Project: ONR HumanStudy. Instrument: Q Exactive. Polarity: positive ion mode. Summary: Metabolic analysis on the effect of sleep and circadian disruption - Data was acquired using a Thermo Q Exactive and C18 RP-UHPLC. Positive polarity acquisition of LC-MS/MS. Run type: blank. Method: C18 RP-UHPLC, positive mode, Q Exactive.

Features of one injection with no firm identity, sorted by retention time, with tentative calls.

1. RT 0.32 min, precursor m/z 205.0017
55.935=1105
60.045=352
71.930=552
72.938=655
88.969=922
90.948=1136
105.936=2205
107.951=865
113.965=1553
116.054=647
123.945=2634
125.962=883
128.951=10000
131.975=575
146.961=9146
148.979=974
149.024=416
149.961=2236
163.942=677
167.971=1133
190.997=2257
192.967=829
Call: Reads as inorganic or metal-containing ion. (p = 0.80)

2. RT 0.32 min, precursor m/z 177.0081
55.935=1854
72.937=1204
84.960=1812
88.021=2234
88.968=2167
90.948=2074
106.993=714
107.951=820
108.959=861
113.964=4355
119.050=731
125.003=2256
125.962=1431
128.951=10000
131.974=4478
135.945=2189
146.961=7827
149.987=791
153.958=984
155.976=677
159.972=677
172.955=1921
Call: Reads as inorganic or metal-containing ion. (p = 0.80)

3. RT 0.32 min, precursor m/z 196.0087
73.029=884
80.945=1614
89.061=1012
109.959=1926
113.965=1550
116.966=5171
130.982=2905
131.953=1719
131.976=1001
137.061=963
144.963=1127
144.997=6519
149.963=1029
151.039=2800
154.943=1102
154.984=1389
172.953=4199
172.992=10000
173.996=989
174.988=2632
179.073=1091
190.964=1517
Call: Reads as inorganic or metal-containing ion. (p = 0.80)
